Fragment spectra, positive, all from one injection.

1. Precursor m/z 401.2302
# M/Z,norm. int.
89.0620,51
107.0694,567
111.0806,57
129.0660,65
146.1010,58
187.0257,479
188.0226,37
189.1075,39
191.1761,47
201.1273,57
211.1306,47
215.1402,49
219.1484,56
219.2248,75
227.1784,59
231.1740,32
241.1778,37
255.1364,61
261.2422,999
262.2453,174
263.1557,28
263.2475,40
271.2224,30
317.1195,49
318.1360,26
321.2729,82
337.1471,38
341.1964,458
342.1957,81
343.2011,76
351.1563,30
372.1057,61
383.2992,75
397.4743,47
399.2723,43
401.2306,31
Best ion formula, uncertain: C24H33O5+. A better scan would help confirm this. Some main peaks are unassigned, so the spectrum may be mixed. It comes off at 5.1 min.

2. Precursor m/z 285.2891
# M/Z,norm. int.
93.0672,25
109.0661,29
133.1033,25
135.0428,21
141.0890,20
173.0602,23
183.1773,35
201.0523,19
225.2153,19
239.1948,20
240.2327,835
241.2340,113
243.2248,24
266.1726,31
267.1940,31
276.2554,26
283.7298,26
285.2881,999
[M+H]+ of C17H36N2O; probably N-[3-(Dimethylamino)propyl]dodecanamide, CCCCCCCCCCCC(=O)NCCCN(C)C or a near isomer. A better scan would help confirm this. Confidence 0.73. It comes off at 5.0 min.
Assigned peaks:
  240.2327 = C15H30NO+ loss of C2H7N
  285.2881 = precursor
Candidates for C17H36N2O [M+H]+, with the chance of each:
  N-[3-(Dimethylamino)propyl]dodecanamide, CCCCCCCCCCCC(=O)NCCCN(C)C 0.73
  not listed 0.27

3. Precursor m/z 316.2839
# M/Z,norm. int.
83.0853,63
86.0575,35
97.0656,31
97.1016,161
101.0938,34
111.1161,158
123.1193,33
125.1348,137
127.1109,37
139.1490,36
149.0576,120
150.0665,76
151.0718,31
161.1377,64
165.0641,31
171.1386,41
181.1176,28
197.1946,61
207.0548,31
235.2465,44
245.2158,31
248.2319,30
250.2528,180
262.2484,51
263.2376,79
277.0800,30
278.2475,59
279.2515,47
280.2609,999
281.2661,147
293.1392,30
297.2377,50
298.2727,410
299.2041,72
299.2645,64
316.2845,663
C18H38NO3+; most likely C18H37NO3 as [M+H]+. No structure assigned. Confidence 0.75. It comes off at 5.0 min.
Assigned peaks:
  83.0853 = C6H11+
  97.1016 = C7H13+
  111.1161 = C8H15+
  171.1386 = C10H19O2+
  250.2528 = C17H32N+ loss of CH6O3
  263.2376 = C18H31O+ loss of 2 H2O + NH3
  280.2609 = C18H34NO+ loss of 2 H2O
  298.2727 = C18H36NO2+ loss of H2O
  316.2845 = precursor
Candidates, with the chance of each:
  FA 18:1+1O, CCCCCCCCC1OC1CCCCCCCC(=O)O as [M+NH4]+ 0.10
  CC1NC(CCCCCCCCCCC(O)CO)CCC1O as [M+H]+ 0.04
  Prosopine, CC(O)CCCCCCCCCCC1CCC(O)C(CO)N1 as [M+H]+ 0.03
  not listed 0.83

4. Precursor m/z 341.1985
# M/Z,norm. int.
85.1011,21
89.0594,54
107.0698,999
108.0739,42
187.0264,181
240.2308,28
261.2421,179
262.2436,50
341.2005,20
Tentatively 2-(2-undecoxyethoxy)ethyl hydrogen sulfate, CCCCCCCCCCCOCCOCCOS(=O)(=O)O or a related isomer (C15H32O6S, [M+H]+). Confidence 0.59. It comes off at 5.1 min.
Assigned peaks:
  89.0594 = C4H9O2+
  107.0698 = C4H11O3+
  187.0264 = C4H11O6S+
  261.2421 = C15H33O3+ loss of SO3
  341.2005 = precursor
Candidates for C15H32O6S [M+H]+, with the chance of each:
  2-(2-undecoxyethoxy)ethyl hydrogen sulfate, CCCCCCCCCCCOCCOCCOS(=O)(=O)O 0.59
  not listed 0.41

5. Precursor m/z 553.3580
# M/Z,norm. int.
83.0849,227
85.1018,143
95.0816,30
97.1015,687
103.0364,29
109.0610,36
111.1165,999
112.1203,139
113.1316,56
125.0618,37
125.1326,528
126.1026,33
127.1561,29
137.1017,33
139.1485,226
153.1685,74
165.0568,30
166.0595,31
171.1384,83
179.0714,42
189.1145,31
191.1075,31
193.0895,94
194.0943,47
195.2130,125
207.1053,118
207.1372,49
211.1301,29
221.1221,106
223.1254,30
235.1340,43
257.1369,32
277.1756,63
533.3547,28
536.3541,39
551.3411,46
By mass alone: 139.1485 C10H19+, 125.1326 C9H17+, 113.1316 C8H17+, 111.1165 C8H15+, 97.1015 C7H13+, 85.1018 C6H13+, 83.0849 C6H11+. No formula scored well. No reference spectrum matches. It comes off at 5.0 min.

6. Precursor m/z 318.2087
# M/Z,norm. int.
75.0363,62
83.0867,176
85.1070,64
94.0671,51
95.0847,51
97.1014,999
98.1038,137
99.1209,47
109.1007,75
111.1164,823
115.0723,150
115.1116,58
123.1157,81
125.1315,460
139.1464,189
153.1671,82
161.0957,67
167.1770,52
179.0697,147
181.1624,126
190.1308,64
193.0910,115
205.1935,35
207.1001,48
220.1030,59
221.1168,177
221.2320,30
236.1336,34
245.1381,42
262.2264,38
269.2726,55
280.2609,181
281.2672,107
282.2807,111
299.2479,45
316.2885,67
Best ion formula, uncertain: C16H32NO3S+. Confidence 0.84. It comes off at 5.0 min.
Assigned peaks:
  95.0847 = C7H11+
  97.1014 = C7H13+
  109.1007 = C8H13+
  111.1164 = C8H15+
  115.1116 = C7H15O+
  123.1157 = C9H15+
  125.1315 = C9H17+
  161.0957 = C11H13O+

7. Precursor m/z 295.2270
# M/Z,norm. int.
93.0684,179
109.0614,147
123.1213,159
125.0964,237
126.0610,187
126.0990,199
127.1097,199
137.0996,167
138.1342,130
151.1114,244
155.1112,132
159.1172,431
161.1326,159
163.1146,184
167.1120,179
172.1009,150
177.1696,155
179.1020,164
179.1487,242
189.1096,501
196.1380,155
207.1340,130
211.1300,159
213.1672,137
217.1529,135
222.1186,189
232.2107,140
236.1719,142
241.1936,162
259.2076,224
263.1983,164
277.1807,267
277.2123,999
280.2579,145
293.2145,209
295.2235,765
Best ion formula, uncertain: C18H31O3+. Some main peaks are unassigned, so the spectrum may be mixed. It comes off at 5.1 min.

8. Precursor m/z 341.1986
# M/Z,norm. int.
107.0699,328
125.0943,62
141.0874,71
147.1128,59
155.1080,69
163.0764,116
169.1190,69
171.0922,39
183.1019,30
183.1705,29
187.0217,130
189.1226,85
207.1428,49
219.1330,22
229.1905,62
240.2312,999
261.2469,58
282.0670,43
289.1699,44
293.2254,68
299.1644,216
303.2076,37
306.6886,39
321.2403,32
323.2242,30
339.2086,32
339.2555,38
Best ion formula, uncertain: C15H33O6S+. A better scan would help confirm this. It comes off at 5.0 min.

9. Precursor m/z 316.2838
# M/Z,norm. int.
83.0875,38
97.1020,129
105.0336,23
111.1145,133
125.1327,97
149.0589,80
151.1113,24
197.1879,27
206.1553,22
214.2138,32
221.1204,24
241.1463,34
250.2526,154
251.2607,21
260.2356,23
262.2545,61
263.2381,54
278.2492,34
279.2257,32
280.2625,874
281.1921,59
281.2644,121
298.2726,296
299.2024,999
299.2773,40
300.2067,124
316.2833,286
C18H38NO3+; most likely C18H37NO3 as [M+H]+. No structure assigned. Confidence 0.86. It comes off at 5.1 min.
Assigned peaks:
  97.1020 = C7H13+
  125.1327 = C9H17+
  250.2526 = C17H32N+ loss of CH6O3
  262.2545 = C18H32N+ loss of 3 H2O
  263.2381 = C18H31O+ loss of 2 H2O + NH3
  280.2625 = C18H34NO+ loss of 2 H2O
  298.2726 = C18H36NO2+ loss of H2O
  316.2833 = precursor

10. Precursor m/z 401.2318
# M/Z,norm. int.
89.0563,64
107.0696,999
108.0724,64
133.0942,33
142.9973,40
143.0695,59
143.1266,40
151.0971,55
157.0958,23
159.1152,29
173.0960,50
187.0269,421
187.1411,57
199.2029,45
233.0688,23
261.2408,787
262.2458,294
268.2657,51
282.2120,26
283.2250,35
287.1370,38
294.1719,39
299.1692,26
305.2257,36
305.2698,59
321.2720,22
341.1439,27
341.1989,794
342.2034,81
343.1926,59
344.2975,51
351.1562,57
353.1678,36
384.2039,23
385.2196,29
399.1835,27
Best ion formula, uncertain: C24H33O5+. A better scan would help confirm this. Some main peaks are unassigned, so the spectrum may be mixed. It comes off at 5.2 min.

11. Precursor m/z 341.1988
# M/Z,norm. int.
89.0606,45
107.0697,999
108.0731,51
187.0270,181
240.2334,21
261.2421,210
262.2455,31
Tentatively 2-(2-undecoxyethoxy)ethyl hydrogen sulfate, CCCCCCCCCCCOCCOCCOS(=O)(=O)O or a related isomer (C15H32O6S, [M+H]+). Class: Organic sulfuric acids and derivatives. Confidence 0.59. It comes off at 5.2 min.
Assigned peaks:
  89.0606 = C4H9O2+
  107.0697 = C4H11O3+
  187.0270 = C4H11O6S+
  261.2421 = C15H33O3+ loss of SO3
Candidates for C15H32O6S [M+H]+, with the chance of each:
  2-(2-undecoxyethoxy)ethyl hydrogen sulfate, CCCCCCCCCCCOCCOCCOS(=O)(=O)O 0.59
  not listed 0.41

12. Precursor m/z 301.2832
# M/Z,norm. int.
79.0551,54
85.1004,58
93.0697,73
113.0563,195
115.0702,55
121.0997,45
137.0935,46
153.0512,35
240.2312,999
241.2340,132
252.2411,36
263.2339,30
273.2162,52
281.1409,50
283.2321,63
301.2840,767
[M+H]+ of C17H36N2O2; probably lauramidopropyl dimethylamine oxide, CCCCCCCCCCCC(=O)NCCC[N+](C)(C)[O-] or a near isomer. A better scan would help confirm this. Confidence 0.71. It comes off at 5.0 min.
Assigned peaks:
  79.0551 = C6H7+
  85.1004 = C6H13+
  93.0697 = C7H9+
  121.0997 = C9H13+
  240.2312 = C15H30NO+ loss of C2H7NO
  301.2840 = precursor
Candidates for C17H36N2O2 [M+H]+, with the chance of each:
  lauramidopropyl dimethylamine oxide, CCCCCCCCCCCC(=O)NCCC[N+](C)(C)[O-] 0.71
  not listed 0.29

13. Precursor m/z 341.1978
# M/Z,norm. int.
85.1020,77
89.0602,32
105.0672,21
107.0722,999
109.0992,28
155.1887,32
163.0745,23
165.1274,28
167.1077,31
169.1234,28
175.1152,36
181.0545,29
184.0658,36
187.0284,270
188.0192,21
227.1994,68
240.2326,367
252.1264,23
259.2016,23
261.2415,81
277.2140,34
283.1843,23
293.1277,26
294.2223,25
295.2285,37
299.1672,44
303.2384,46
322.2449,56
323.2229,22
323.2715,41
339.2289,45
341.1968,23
The ion is C15H33O6S+. A better scan would help confirm this. Some main peaks are unassigned, so the spectrum may be mixed. It comes off at 5.1 min.

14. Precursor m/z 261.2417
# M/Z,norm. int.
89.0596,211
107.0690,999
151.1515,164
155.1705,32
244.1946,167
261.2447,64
C15H33O3+; most likely C15H32O3 as [M+H]+. No structure assigned. Confidence 0.79. It comes off at 5.1 min.
Assigned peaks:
  107.0690 = C4H11O3+
  261.2447 = precursor
Candidates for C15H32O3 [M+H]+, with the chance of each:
  2-(2-undecoxyethoxy)ethanol, CCCCCCCCCCCOCCOCCO 0.07
  2-(2-undecan-5-yloxyethoxy)ethanol, CCCCCCC(CCCC)OCCOCCO 0.04
  2-(2-undecan-3-yloxyethoxy)ethanol, CCCCCCCCC(CC)OCCOCCO 0.03
  not listed 0.86

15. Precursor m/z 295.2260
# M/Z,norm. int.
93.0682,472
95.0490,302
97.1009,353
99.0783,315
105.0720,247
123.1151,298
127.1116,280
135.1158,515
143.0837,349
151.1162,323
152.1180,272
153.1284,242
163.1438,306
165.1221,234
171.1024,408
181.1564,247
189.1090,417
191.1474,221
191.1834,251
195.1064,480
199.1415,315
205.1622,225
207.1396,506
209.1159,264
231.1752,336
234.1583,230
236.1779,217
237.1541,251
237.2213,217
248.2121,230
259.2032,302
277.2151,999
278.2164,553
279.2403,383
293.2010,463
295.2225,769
Mass differences fit H2O to 277.2151. By mass alone: 153.1284 C10H17O+, 97.1009 C7H13+. No formula scored well. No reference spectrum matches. It comes off at 5.1 min.

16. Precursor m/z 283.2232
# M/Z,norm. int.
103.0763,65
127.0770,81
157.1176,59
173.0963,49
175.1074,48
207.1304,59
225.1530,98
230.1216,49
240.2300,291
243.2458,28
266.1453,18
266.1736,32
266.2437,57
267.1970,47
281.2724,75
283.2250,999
Best ion formula, uncertain: C15H32NaO3+. This ion alone may not settle the call. It comes off at 5.1 min.

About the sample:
Organism or sample type: Homo sapiens
Mass spectrometer: maXis
Study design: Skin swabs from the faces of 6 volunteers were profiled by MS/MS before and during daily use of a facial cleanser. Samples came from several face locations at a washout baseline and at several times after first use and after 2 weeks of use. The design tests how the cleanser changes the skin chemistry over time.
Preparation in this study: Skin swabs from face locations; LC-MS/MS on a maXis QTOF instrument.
Treatment: Colgate facial cleanser
Time: day 1, 24 hours after first use
Material: facial skin swab
Dataset: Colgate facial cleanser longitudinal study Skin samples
Keywords: Facial cleanser, skin, temporal
